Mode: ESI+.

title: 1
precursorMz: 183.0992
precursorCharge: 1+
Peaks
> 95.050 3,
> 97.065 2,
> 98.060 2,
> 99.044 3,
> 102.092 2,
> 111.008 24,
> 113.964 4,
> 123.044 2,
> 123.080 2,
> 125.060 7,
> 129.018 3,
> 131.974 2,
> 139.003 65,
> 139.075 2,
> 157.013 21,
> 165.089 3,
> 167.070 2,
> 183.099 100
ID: The ion is C6H11N6O+. A better scan would help confirm this. Much of the strong signal is not assigned to this ion. Retention 1.0 min.

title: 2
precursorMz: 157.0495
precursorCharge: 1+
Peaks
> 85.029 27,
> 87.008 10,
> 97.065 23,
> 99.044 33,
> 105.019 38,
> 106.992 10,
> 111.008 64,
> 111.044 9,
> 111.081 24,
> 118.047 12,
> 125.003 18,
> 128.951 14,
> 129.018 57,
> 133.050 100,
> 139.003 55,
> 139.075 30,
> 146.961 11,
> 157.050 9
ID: Likely formula C7H8O4 ([M+H]+, ion C7H9O4+). Retention 1.0 min.

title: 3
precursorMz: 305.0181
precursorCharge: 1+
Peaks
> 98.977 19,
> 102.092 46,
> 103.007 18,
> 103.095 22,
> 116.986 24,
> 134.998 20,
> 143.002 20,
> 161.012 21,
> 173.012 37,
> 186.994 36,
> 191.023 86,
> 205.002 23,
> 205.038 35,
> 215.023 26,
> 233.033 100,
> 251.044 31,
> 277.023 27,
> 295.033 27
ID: Reads as metal adduct ion. Retention 0.8 min.

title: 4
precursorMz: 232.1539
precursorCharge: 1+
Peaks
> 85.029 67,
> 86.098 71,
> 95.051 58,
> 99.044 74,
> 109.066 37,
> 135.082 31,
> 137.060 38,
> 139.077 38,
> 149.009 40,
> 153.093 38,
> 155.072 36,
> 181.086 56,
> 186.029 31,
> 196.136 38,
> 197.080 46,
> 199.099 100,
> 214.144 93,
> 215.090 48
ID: Mass differences fit H2O to 214.144. Low-mass fragments fit 99.044 C5H7O2+, 85.029 C4H5O2+. No confident formula. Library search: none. Retention 0.9 min.

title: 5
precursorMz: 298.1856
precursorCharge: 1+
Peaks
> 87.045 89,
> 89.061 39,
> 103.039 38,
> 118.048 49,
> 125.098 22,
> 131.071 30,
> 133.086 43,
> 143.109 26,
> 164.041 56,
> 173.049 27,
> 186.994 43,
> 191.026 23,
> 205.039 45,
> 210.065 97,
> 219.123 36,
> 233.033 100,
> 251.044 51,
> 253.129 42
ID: The ion is C12H28NO7+. A better scan would help confirm this. Much of the strong signal is not assigned to this ion. Retention 1.0 min.

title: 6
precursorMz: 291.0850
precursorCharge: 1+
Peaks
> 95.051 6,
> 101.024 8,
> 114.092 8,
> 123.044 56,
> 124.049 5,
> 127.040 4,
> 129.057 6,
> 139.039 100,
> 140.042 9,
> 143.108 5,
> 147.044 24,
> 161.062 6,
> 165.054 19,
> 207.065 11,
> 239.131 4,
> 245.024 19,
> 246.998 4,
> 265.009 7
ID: [M+H]+ of C15H14O6; best candidate, uncertain: epicatechin, Oc1cc(O)c2c(c1)OC(c1ccc(O)c(O)c1)C(O)C2. A better scan would help confirm this. Retention 1.0 min.
Annotated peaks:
m/z 101.024 C4H5O3+
m/z 123.044 C7H7O2+
m/z 139.039 C7H7O3+
m/z 147.044 C9H7O2+
m/z 165.054 C9H9O3+
m/z 207.065 C11H11O4+
Candidates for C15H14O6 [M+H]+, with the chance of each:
epicatechin, Oc1cc(O)c2c(c1)OC(c1ccc(O)c(O)c1)C(O)C2 0.56
Oc1cc(O)c(CC2OC2c2ccc(O)c(O)c2)c(O)c1 0.03
2-(2,3-dihydroxyphenyl)-3,4-dihydro-2H-chromene-3,5,7-triol, Oc1cc(O)c2c(c1)OC(c1cccc(O)c1O)C(O)C2 0.03
something else 0.38

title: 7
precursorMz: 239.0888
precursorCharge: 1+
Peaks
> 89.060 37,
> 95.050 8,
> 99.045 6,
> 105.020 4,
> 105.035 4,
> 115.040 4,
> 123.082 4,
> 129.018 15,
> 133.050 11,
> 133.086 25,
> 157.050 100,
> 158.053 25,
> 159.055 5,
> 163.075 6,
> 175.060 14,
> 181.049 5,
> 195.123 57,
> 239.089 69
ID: Likely formula C10H16O5 ([M+Na]+, ion C10H16NaO5+). A better scan would help confirm this. Retention 0.8 min.
Annotated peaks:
m/z 89.060 C4H9O2+
m/z 95.050 C6H7O+
m/z 99.045 C5H7O2+
m/z 129.018 C5H5O4+
m/z 133.050 C5H9O4+
m/z 157.050 C7H9O4+
m/z 163.075 C10H11O2+
m/z 175.060 C7H11O5+
m/z 239.089 precursor

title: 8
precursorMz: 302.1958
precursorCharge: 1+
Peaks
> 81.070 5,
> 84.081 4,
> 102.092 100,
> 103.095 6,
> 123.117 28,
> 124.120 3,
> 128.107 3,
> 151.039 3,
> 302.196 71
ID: [M+H]+ of C15H27NO5; best candidate, uncertain: CC1(C)CC(OC(=O)CCC(=O)O)CC(C)(C)N1CCO. Retention 0.9 min.
Annotated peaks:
m/z 81.070 C6H9+
m/z 102.092 C5H12NO+
m/z 123.117 C9H15+
m/z 302.196 precursor
Candidates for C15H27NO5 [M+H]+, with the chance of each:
CC1(C)CC(OC(=O)CCC(=O)O)CC(C)(C)N1CCO 0.66
CC1(C)CC(O)CC(C)(C)N1CCOC(=O)CCC(=O)O 0.05
CCON1C(C)(C)CC(OC(=O)CCC(=O)O)CC1(C)C 0.04
CC(O)N1C(C)(C)CC(OC(=O)CCC(=O)O)CC1(C)C 0.03
something else 0.22

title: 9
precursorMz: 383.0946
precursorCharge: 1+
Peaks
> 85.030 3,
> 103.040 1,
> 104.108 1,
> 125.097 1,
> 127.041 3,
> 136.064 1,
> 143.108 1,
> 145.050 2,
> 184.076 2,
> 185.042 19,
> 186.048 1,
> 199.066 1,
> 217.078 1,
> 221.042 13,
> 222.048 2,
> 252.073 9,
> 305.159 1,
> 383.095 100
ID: Likely Benzoic acid + 1O, 2MeO, O-Hex, COc1cc(C(=O)OC2OC(CO)C(O)C(O)C2O)cc(OC)c1O or a close isomer (C15H20O10, [M+Na]+). Class: Tannins. Retention 1.0 min.
Annotated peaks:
m/z 103.040 C4H7O3+
m/z 145.050 C6H9O4+
m/z 185.042 C6H10NaO5+
m/z 221.042 C9H10NaO5+
m/z 383.095 precursor
Candidates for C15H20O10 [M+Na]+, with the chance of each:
Benzoic acid + 1O, 2MeO, O-Hex, COc1cc(C(=O)OC2OC(CO)C(O)C(O)C2O)cc(OC)c1O 0.13
Glucosyringic acid, COc1cc(C(=O)O)cc(OC)c1OC1OC(CO)C(O)C(O)C1O 0.04
something else 0.83

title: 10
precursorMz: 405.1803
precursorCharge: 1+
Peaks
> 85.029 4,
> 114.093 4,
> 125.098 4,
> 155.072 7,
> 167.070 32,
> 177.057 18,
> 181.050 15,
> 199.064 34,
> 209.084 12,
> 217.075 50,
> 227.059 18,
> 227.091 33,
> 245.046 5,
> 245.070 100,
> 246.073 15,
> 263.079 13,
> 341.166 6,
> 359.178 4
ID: Tentative formulas, best first: C16H29N4O6S+ 0.13; C21H26FN2O5+ 0.08. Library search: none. Retention 1.0 min.

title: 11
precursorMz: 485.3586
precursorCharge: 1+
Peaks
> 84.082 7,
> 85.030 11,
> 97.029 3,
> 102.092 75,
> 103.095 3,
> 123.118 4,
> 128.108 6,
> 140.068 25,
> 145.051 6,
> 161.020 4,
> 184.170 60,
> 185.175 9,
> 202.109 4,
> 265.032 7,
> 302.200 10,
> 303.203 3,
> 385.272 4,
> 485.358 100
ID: [M+H]+ of C26H48N2O6; best candidate, uncertain: CC1(C)CC(OC(=O)CCC(=O)OC2CC(C)(C)N(CCO)C(C)(C)C2)CC(C)(C)N1CCO. A better scan would help confirm this. Retention 0.8 min.
Annotated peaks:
m/z 102.092 C5H12NO+
m/z 123.118 C9H15+
m/z 161.020 C4H5N2O5+
m/z 184.170 C11H22NO+
m/z 385.272 C25H37O3+
m/z 485.358 precursor
Candidates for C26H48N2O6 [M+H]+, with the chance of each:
CC1(C)CC(OC(=O)CCC(=O)OC2CC(C)(C)N(CCO)C(C)(C)C2)CC(C)(C)N1CCO 0.65
CCON1C(C)(C)CC(OC(=O)CCC(=O)OC2CC(C)(C)N(OCC)C(C)(C)C2)CC1(C)C 0.03
something else 0.32

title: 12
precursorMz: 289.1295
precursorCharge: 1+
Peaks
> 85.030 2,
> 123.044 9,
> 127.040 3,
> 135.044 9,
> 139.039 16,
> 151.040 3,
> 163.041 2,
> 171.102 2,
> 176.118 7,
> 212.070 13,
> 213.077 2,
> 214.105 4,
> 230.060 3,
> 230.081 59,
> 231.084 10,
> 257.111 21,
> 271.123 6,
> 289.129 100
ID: Likely formula C14H16N4O3 ([M+H]+, ion C14H17N4O3+). Retention 0.7 min.
Annotated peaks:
m/z 123.044 C7H7O2+
m/z 135.044 C8H7O2+
m/z 139.039 C7H7O3+
m/z 151.040 C8H7O3+
m/z 176.118 C10H14N3+
m/z 212.070 C13H10NO2+
m/z 230.081 C13H12NO3+
m/z 289.129 precursor

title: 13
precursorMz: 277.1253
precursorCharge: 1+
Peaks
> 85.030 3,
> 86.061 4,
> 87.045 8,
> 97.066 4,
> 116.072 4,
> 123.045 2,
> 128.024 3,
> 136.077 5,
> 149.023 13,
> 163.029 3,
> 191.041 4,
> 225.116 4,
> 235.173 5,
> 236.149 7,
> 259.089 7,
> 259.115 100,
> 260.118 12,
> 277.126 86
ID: Likely formula C10H22O7 ([M+Na]+, ion C10H22NaO7+). Retention 0.8 min.
Annotated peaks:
m/z 87.045 C4H7O2+
m/z 259.115 C10H20NaO6+
m/z 277.126 precursor

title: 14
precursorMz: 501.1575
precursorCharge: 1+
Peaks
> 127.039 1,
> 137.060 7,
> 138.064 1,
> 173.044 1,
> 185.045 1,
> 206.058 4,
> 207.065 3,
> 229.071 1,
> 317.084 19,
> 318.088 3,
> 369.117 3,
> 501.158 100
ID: Tentatively COc1cc(OC)c(OC2OC(COC3OCC(O)(CO)C3O)C(O)C(O)C2O)c(OC)c1 or a related isomer (C20H30O13, [M+Na]+). Class: Organooxygen compounds. Retention 0.7 min.
Annotated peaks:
m/z 137.060 C8H9O2+
m/z 206.058 C11H10O4+•
m/z 207.065 C11H11O4+
m/z 317.084 C11H18NaO9+
m/z 501.158 precursor

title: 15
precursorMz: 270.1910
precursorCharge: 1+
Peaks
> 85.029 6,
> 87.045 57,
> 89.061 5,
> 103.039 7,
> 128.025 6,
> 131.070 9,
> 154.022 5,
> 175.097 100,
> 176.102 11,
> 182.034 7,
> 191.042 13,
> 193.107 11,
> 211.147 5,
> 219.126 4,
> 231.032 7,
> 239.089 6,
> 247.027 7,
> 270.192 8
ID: Likely formula C11H24O6 ([M+NH4]+, ion C11H28NO6+). A better scan would help confirm this. Retention 0.8 min.
Annotated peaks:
m/z 85.029 C4H5O2+
m/z 87.045 C4H7O2+
m/z 103.039 C4H7O3+
m/z 131.070 C6H11O3+
m/z 175.097 C8H15O4+
m/z 193.107 C8H17O5+
m/z 270.192 precursor

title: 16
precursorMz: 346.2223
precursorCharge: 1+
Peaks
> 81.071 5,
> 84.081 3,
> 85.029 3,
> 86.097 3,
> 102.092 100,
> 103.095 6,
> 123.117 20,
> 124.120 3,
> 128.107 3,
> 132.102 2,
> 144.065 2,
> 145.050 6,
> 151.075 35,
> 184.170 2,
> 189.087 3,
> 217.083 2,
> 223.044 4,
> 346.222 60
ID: Likely formula C17H31NO6 ([M+H]+, ion C17H32NO6+). A better scan would help confirm this. Retention 1.0 min.
Annotated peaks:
m/z 81.071 C6H9+
m/z 102.092 C5H12NO+
m/z 123.117 C9H15+
m/z 145.050 C6H9O4+
m/z 151.075 C9H11O2+
m/z 346.222 precursor
Candidates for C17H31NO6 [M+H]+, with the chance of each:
CC1(C)CC(O)CC(C)(C)N1CCOC(=O)CCC(=O)OCCO (in silico) 0.15
COC(=O)CC(OCCN1C(C)(C)CC(O)CC1(C)C)C(=O)OC 0.04
something else 0.81

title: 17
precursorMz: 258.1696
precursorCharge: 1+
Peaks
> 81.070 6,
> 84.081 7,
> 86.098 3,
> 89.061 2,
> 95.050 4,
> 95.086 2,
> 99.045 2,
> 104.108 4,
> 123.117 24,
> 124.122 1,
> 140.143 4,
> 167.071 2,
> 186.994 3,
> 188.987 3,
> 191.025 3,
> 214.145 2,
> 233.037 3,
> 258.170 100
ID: Best ion formula, uncertain: C13H24NO4+. Retention 0.8 min.
Annotated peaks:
m/z 81.070 C6H9+
m/z 84.081 C5H10N+
m/z 89.061 C4H9O2+
m/z 95.086 C7H11+
m/z 123.117 C9H15+
m/z 140.143 C9H18N+
m/z 258.170 precursor

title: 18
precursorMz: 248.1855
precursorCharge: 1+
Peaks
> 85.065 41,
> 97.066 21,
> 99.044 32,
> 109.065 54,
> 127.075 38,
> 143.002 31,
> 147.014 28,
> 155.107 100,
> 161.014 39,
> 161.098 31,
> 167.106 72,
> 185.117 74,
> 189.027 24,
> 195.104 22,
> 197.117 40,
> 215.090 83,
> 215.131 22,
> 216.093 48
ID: Best ion formula, uncertain: C12H26NO4+. A better scan would help confirm this. Retention 0.8 min.

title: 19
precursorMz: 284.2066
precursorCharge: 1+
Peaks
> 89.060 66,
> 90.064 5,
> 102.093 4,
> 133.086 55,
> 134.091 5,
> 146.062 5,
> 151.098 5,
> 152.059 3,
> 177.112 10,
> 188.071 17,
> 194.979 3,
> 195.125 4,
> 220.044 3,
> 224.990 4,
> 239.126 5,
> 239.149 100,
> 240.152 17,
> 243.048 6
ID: Likely formula C12H26O6 ([M+NH4]+, ion C12H30NO6+). A better scan would help confirm this. Retention 0.8 min.
Annotated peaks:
m/z 89.060 C4H9O2+
m/z 239.149 C10H23O6+

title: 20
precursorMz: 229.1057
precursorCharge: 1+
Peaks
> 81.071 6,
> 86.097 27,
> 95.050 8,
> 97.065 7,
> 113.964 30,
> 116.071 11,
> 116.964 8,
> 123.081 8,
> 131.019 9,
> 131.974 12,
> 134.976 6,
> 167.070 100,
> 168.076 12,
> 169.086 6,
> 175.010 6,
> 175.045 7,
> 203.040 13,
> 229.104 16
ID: Low-mass fragments fit 123.081 C8H11O+, 97.065 C6H9O+, 95.050 C6H7O+, 86.097 C5H12N+. No confident formula. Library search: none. Retention 0.7 min.

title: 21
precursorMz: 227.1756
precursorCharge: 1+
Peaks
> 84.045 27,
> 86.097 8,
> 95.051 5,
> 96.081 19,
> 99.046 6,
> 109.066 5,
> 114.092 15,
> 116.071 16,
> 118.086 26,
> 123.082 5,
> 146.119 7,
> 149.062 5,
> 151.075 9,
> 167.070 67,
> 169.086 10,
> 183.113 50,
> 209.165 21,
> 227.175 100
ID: The ion is C12H23N2O2+. Retention 0.9 min.
Annotated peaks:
m/z 84.045 C4H6NO+
m/z 86.097 C5H12N+
m/z 96.081 C6H10N+
m/z 114.092 C6H12NO+
m/z 116.071 C5H10NO2+
m/z 118.086 C5H12NO2+
m/z 183.113 C9H15N2O2+
m/z 209.165 C12H21N2O+
m/z 227.175 precursor

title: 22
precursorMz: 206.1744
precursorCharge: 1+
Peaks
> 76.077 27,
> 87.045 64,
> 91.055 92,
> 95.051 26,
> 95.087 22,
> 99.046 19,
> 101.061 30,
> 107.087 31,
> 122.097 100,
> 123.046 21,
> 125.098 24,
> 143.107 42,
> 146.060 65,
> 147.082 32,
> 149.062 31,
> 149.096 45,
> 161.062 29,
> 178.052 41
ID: Best ion formula, uncertain: C10H24NO3+. Retention 0.9 min.

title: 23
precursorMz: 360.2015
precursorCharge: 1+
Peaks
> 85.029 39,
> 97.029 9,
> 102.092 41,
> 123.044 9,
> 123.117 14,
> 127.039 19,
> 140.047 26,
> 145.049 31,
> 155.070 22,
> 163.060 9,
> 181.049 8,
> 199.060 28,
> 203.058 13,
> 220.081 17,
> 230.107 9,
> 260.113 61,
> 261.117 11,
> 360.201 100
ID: Best ion formula, uncertain: C17H30NO7+. A better scan would help confirm this. Retention 0.9 min.
Annotated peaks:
m/z 85.029 C4H5O2+
m/z 97.029 C5H5O2+
m/z 102.092 C5H12NO+
m/z 123.044 C7H7O2+
m/z 123.117 C9H15+
m/z 127.039 C6H7O3+
m/z 140.047 C7H8O3+•
m/z 145.049 C6H9O4+
m/z 155.070 C8H11O3+
m/z 163.060 C6H11O5+
m/z 181.049 C9H9O4+
m/z 199.060 C9H11O5+
m/z 220.081 C8H14NO6+
m/z 260.113 C11H18NO6+
m/z 360.201 precursor

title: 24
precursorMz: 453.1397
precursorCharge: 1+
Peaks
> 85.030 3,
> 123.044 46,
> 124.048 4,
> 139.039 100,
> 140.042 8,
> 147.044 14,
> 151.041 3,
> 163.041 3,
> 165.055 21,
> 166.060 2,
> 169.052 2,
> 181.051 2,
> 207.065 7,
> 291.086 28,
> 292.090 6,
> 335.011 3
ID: Tentatively Catechin 7-O-glucopyranoside, OCC1OC(Oc2cc(O)c3c(c2)OC(c2ccc(O)c(O)c2)C(O)C3)C(O)C(O)C1O or a related isomer (C21H24O11, [M+H]+). Class: Flavonoids. Retention 1.0 min.
Annotated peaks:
m/z 123.044 C7H7O2+
m/z 139.039 C7H7O3+
m/z 147.044 C9H7O2+
m/z 165.055 C9H9O3+
m/z 207.065 C11H11O4+
m/z 291.086 C15H15O6+
Candidates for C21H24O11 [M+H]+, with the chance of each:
Catechin 7-O-glucopyranoside, OCC1OC(Oc2cc(O)c3c(c2)OC(c2ccc(O)c(O)c2)C(O)C3)C(O)C(O)C1O 0.50
Catechin-5-O-glucoside, OCC1OC(Oc2cc(O)cc3c2CC(O)C(c2ccc(O)c(O)c2)O3)C(O)C(O)C1O 0.17
Catechin 4'-O-glucopyranoside, OCC1OC(Oc2ccc(C3Oc4cc(O)cc(O)c4CC3O)cc2O)C(O)C(O)C1O 0.07
Catechin 3'-glucoside, OCC1OC(Oc2cc(C3Oc4cc(O)cc(O)c4CC3O)ccc2O)C(O)C(O)C1O 0.05
something else 0.21

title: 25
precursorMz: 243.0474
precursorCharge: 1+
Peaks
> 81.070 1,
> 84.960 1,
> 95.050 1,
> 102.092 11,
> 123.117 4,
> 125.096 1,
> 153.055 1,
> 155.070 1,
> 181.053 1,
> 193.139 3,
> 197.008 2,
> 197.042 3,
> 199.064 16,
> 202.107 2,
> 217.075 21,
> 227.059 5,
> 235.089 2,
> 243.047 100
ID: The ion is C8H12NaO7+. Another ion of the same compound would help confirm this. Retention 1.0 min.

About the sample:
Listed for the study as a whole: Homo sapiens, environmental samples
Instrument: Orbitrap (Q-Exactive)
Study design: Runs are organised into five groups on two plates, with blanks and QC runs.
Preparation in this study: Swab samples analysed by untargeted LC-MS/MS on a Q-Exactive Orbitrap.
Material: swab
